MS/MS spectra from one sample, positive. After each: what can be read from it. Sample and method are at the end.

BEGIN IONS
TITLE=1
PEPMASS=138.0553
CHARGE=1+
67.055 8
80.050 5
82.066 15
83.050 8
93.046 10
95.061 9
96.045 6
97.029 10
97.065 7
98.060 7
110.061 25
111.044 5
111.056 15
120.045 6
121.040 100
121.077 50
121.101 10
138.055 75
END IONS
Best ion formula, uncertain: C7H8NO2+. Much of the strong signal is not assigned to this ion. tR 22.5 min.

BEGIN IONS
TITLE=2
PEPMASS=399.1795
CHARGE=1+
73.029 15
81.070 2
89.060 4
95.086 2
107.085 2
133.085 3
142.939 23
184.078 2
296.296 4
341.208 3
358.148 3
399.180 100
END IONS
Small ions: 95.086 C7H11+, 89.060 C4H9O2+, 81.070 C6H9+, 73.029 C3H5O2+. Possible markers: 89.060 (polyethylene glycol unit). tR 22.5 min.

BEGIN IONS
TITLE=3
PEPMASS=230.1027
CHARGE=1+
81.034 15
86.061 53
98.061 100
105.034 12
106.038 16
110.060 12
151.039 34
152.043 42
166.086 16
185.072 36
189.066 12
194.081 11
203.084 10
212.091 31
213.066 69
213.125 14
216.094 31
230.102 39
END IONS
Best ion formula, uncertain: C10H16NO5+. tR 22.5 min.

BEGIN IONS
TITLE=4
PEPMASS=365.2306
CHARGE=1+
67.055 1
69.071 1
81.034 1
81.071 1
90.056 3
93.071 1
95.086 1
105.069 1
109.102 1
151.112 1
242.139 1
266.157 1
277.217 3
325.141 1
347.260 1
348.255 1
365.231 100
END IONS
Likely formula C19H34O5 ([M+Na]+, ion C19H34NaO5+). Confidence 0.79. tR 22.5 min.
Peaks: m/z 365.231 C19H34NaO5+ precursor; m/z 277.217 C18H29O2+; m/z 151.112 C10H15O+; m/z 109.102 C8H13+; m/z 105.069 C8H9+; m/z 95.086 C7H11+; m/z 93.071 C7H9+; m/z 81.071 C6H9+; m/z 81.034 C5H5O+; m/z 69.071 C5H9+; m/z 67.055 C5H7+

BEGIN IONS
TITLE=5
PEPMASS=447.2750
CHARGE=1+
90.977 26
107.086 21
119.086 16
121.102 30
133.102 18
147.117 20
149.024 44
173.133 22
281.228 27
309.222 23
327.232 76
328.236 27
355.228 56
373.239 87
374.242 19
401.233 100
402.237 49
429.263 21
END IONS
Likely formula C26H38O6 ([M+H]+, ion C26H39O6+). Confidence 0.81. tR 22.5 min.
Peaks: m/z 401.233 C24H33O5+; m/z 373.239 C23H33O4+; m/z 355.228 C23H31O3+; m/z 309.222 C22H29O+; m/z 281.228 C21H29+; m/z 173.133 C13H17+; m/z 149.024 C8H5O3+; m/z 147.117 C11H15+; m/z 133.102 C10H13+; m/z 121.102 C9H13+; m/z 119.086 C9H11+; m/z 107.086 C8H11+
Chance of each structure for C26H38O6 [M+H]+: CCOC(=O)C1C2CC3C4(C)CCCC(C)(C(=O)O)C4CCC3(C=C2C(C)C)C1C(=O)O: 0.10; something else: 0.90

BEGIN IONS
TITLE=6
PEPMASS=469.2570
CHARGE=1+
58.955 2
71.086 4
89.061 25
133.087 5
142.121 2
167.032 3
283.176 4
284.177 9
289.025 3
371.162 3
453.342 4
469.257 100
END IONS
Best ion formula, uncertain: C26H38NaO6+. Confidence 0.61. tR 22.5 min.
Peaks: m/z 469.257 C26H38NaO6+ precursor; m/z 167.032 C6H8NaO4+; m/z 71.086 C5H11+

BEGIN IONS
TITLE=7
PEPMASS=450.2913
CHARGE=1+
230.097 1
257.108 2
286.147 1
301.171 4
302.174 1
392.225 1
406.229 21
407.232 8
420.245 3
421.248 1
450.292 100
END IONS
Best ion formula, uncertain: C31H36N3+. Confidence 0.85. tR 22.5 min.
Peaks: m/z 450.292 C31H36N3+ precursor; m/z 420.245 C29H30N3+; m/z 406.229 C28H28N3+; m/z 301.171 C21H21N2+; m/z 257.108 C18H13N2+

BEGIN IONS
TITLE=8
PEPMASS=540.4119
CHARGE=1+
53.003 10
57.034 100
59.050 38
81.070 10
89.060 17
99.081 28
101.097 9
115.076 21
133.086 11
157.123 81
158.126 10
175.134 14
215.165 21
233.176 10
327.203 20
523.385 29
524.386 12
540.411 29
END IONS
Likely formula C27H54O9 ([M+NH4]+, ion C27H58NO9+). Confidence 0.82. tR 22.5 min.
Peaks: m/z 540.411 C27H58NO9+ precursor; m/z 523.385 C27H55O9+; m/z 327.203 C14H31O8+; m/z 233.176 C12H25O4+; m/z 215.165 C12H23O3+; m/z 175.134 C9H19O3+; m/z 157.123 C9H17O2+; m/z 133.086 C6H13O3+; m/z 115.076 C6H11O2+; m/z 101.097 C6H13O+; m/z 99.081 C6H11O+; m/z 89.060 C4H9O2+; m/z 81.070 C6H9+; m/z 59.050 C3H7O+; m/z 57.034 C3H5O+; m/z 53.003 C3HO+
Chance of each structure for C27H54O9 [M+NH4]+: C=CCOCC(C)OCC(C)OCC(C)OCC(C)OCC(C)OCC(C)OCC(C)OCC(C)O (in silico): 0.09; C=CCOC(C)COC(C)COC(C)COC(C)COC(C)COC(C)COC(C)COC(C)CO (in silico): 0.06; CCC(C)(C)C(=O)OCCCOCCCOCCCOCCCOCCCOCCCOCCCO: 0.04; something else: 0.81

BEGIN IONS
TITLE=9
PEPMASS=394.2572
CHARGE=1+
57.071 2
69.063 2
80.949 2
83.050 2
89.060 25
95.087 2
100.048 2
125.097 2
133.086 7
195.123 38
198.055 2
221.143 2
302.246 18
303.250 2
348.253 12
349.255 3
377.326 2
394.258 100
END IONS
Best ion formula, uncertain: C20H37NNaO5+. Confidence 0.51. tR 22.5 min.
Peaks: m/z 394.258 C20H37NNaO5+ precursor; m/z 348.253 C19H35NNaO3+; m/z 195.123 C8H19O5+; m/z 125.097 C8H13O+; m/z 95.087 C7H11+; m/z 83.050 C5H7O+; m/z 57.071 C4H9+

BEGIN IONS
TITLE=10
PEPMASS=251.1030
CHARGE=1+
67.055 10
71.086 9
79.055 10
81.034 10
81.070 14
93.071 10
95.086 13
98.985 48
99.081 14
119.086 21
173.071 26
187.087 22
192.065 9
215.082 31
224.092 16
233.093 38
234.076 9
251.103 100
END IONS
Best ion formula, uncertain: C12H15N2O4+. Confidence 0.55. tR 22.5 min.
Peaks: m/z 251.103 C12H15N2O4+ precursor; m/z 233.093 C12H13N2O3+; m/z 224.092 C11H14NO4+; m/z 215.082 C12H11N2O2+; m/z 187.087 C11H11N2O+; m/z 173.071 C10H9N2O+; m/z 119.086 C9H11+; m/z 99.081 C6H11O+; m/z 95.086 C7H11+; m/z 93.071 C7H9+; m/z 81.070 C6H9+; m/z 81.034 C5H5O+; m/z 79.055 C6H7+; m/z 71.086 C5H11+; m/z 67.055 C5H7+
Chance of each structure for C12H14N2O4 [M+H]+: 2-(furan-2-yl)-5-(2S,3S,4-trihydroxybutyl)pyrazine, OCC(O)C(O)Cc1cnc(-c2ccco2)cn1: 0.10; 2-(furan-2-yl)-6-(2S,3S,4-trihydroxybutyl)pyrazine, OCC(O)C(O)Cc1cncc(-c2ccco2)n1: 0.10; something else: 0.80

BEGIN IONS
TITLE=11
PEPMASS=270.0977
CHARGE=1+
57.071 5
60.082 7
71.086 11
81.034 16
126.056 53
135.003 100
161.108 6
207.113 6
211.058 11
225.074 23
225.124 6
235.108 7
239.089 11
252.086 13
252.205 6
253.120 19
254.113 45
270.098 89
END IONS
Best ion formula, uncertain: C12H16NO6+. This spectrum alone may not be enough to confirm it. tR 22.5 min.

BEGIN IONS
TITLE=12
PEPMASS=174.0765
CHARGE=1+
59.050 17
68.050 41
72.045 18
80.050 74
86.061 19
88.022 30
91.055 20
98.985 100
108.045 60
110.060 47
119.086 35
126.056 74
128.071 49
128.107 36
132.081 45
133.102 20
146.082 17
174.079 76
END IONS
Best ion formula, uncertain: C7H12NO4+. Confidence 0.76. tR 22.5 min.
Peaks: m/z 146.082 C6H12NO3+; m/z 128.071 C6H10NO2+; m/z 126.056 C6H8NO2+; m/z 110.060 C6H8NO+; m/z 108.045 C6H6NO+; m/z 86.061 C4H8NO+; m/z 80.050 C5H6N+; m/z 72.045 C3H6NO+; m/z 68.050 C4H6N+; m/z 59.050 C3H7O+

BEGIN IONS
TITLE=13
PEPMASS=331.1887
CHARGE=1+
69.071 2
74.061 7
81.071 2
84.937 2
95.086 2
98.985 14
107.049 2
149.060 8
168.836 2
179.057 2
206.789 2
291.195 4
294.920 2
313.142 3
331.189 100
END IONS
Likely formula C18H28O4 ([M+Na]+, ion C18H28NaO4+). A better scan would help confirm this. Confidence 0.72. tR 22.6 min.
Peaks: m/z 331.189 C18H28NaO4+ precursor; m/z 149.060 C9H9O2+; m/z 107.049 C7H7O+; m/z 95.086 C7H11+; m/z 81.071 C6H9+; m/z 69.071 C5H9+
Chance of each structure for C18H28O4 [M+Na]+: 5-O-Methylembelin, CCCCCCCCCCCC1=C(O)C(=O)C=C(OC)C1=O: 0.24; something else: 0.76

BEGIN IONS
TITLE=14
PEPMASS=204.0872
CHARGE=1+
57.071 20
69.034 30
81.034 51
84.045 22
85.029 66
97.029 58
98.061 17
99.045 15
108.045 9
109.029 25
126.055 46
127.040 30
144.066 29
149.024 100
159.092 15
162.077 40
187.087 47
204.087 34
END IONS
The ion is C8H14NO5+. Confidence 0.99. tR 22.6 min.
Peaks: m/z 204.087 C8H14NO5+ precursor; m/z 162.077 C6H12NO4+; m/z 144.066 C6H10NO3+; m/z 127.040 C6H7O3+; m/z 126.055 C6H8NO2+; m/z 109.029 C6H5O2+; m/z 108.045 C6H6NO+; m/z 99.045 C5H7O2+; m/z 98.061 C5H8NO+; m/z 97.029 C5H5O2+; m/z 85.029 C4H5O2+; m/z 84.045 C4H6NO+; m/z 81.034 C5H5O+; m/z 69.034 C4H5O+; m/z 57.071 C4H9+

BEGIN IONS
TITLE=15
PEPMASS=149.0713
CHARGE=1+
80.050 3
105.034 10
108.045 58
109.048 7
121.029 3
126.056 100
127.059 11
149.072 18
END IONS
Best ion formula, uncertain: C8H9N2O+. Much of the strong signal is not assigned to this ion. tR 22.6 min.

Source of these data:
Species: Cyrtopodium glutiniferum
Instrument: Q Exactive Plus
Study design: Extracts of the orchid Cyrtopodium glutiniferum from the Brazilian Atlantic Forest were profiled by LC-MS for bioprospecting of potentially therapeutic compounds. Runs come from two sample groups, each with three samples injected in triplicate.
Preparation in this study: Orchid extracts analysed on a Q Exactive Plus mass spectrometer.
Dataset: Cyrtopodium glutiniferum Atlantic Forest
